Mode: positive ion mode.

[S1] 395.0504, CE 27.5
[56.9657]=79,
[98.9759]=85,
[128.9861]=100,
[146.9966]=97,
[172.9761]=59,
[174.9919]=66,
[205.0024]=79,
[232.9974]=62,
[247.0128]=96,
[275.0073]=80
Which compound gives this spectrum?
Reads as calcium adduct ion (CaC12H19O12+).

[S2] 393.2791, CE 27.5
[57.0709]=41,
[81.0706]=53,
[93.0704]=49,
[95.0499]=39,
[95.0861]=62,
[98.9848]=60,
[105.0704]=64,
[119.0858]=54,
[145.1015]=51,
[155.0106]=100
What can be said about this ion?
Fragments with one fitting formula: 145.1015 C11H13+, 119.0858 C9H11+, 105.0704 C8H9+, 95.0861 C7H11+, 95.0499 C6H7O+, 93.0704 C7H9+, 81.0706 C6H9+.

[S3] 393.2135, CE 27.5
[86.0971]=100 "C5H12N+",
[97.0654]=26 "C6H9O+",
[120.0812]=17 "C8H10N+",
[163.0392]=13 "C9H7O3+",
[166.0865]=6 "C9H12NO2+",
[173.0236]=8,
[215.0704]=12 "C13H11O3+",
[228.1346]=10 "C10H18N3O3+",
[259.0968]=23 "C15H15O4+",
[279.1709]=5 "C15H23N2O3+"
Which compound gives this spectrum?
Likely formula C19H28N4O5 ([M+H]+, ion C19H29N4O5+).
Ranked candidates for C19H28N4O5 [M+H]+: Ile-Asn-Phe, CCC(C)C(N)C(=O)NC(CC(N)=O)C(=O)NC(Cc1ccccc1)C(=O)O: 6% | Leu-Asn-Phe, CC(C)CC(N)C(=O)NC(CC(N)=O)C(=O)NC(Cc1ccccc1)C(=O)O: 5% | CC(C)CC(N)C(=O)NCC(=O)NCC(=O)NC(Cc1ccccc1)C(=O)O (in silico): 5% | something else: 84%

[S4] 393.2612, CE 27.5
[57.0708]=5 "C4H9+",
[81.0705]=3 "C6H9+",
[95.0861]=1 "C7H11+",
[105.0705]=2 "C8H9+",
[107.0859]=1 "C8H11+",
[119.0858]=2 "C9H11+",
[309.2005]=3,
[375.2473]=3,
[376.2596]=1,
[393.2615]=100 "C21H38NaO5+ precursor"
Which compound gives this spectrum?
Best ion formula, uncertain: C21H38NaO5+.

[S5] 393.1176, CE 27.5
[79.0550]=13 "C6H7+",
[97.0654]=100 "C6H9O+",
[135.0442]=15 "C8H7O2+",
[161.0599]=11 "C10H9O2+",
[163.0392]=42 "C9H7O3+",
[173.0236]=11,
[189.0548]=45 "C11H9O3+",
[215.0703]=17 "C13H11O3+",
[231.1016]=26 "C14H15O3+",
[259.0967]=46 "C15H15O4+"
Annotation?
Best ion formula, uncertain: C19H21O9+.

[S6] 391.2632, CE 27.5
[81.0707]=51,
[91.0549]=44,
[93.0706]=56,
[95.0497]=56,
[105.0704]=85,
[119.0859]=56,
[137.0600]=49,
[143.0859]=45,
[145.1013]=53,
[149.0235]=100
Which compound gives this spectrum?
Tentative formulas, best first: C19H39N2O4S+ (90% of fragment height). Fragments with one fitting formula: 145.1013 C11H13+, 143.0859 C11H11+, 119.0859 C9H11+, 105.0704 C8H9+, 95.0497 C6H7O+, 93.0706 C7H9+, 91.0549 C7H7+. Often a marker: 91.0549 (benzyl or tropylium); isomers are possible.

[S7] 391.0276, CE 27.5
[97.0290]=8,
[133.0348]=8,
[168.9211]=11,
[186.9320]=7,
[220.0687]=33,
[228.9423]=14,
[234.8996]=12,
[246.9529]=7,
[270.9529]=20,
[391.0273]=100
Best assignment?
Fragments with one fitting formula: 97.0290 C5H5O2+.

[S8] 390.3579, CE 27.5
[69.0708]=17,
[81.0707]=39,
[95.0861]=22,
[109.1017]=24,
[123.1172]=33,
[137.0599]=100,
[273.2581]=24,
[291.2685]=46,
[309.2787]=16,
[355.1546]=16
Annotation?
Fragments with one fitting formula: 123.1172 C9H15+, 109.1017 C8H13+, 95.0861 C7H11+.

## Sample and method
Source given for the study: Solanum nigrum
Mass spectrometer: Q Exactive
Dataset: Reference metabolome of Solanum nigrum, several tissues, redundant spectra removed
